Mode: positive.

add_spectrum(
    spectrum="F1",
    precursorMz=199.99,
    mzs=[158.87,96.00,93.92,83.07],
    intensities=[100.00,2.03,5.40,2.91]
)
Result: Likely inorganic or metal-containing ion. Eluted at 48.9 min. Energy setting: 35.

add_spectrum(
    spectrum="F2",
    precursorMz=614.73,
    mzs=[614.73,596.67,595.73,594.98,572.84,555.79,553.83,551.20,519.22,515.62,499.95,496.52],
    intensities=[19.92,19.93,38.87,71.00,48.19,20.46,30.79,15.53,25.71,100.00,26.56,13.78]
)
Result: Likely inorganic or metal-containing ion. Eluted at 50.2 min. Energy setting: 35.

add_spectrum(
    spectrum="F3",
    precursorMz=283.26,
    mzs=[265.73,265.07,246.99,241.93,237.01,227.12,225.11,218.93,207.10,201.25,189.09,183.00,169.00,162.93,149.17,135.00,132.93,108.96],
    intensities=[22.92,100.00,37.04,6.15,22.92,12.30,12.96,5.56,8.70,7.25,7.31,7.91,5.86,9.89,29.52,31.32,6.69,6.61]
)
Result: Best ion formula, uncertain: C18H35O2+. A better scan would help confirm this. Eluted at 48.1 min. Energy setting: 35.

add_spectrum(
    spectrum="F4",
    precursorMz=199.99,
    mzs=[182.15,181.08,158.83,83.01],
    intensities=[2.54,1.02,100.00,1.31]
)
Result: Likely inorganic or metal-containing ion. The spectrum may be mixed. Eluted at 54.3 min. Energy setting: 35.

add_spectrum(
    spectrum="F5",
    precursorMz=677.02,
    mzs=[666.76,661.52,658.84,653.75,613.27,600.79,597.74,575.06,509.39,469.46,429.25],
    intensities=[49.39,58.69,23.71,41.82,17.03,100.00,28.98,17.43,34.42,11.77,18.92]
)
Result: Likely inorganic or metal-containing ion. Eluted at 54.7 min. Energy setting: 35.

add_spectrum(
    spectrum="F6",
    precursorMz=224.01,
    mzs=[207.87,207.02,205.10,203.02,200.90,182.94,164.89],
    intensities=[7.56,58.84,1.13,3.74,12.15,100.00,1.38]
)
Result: Likely inorganic or metal-containing ion. The spectrum may be mixed. Eluted at 49.3 min. Energy setting: 35.

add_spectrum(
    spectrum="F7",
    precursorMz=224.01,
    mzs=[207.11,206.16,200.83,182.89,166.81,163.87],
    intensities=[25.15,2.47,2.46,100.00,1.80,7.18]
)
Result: Likely inorganic or metal-containing ion. Eluted at 51.0 min. Energy setting: 35.

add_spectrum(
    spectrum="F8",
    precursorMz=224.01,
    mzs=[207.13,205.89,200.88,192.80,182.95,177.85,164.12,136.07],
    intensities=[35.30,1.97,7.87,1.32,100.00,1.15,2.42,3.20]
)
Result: Likely inorganic or metal-containing ion. A better scan would help confirm this. The spectrum may be mixed. Eluted at 51.5 min. Energy setting: 35.

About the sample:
Acquired on: LTQ-FT (Thermo Fisher Scientific)
Sample metadata: a blank or control run
Title: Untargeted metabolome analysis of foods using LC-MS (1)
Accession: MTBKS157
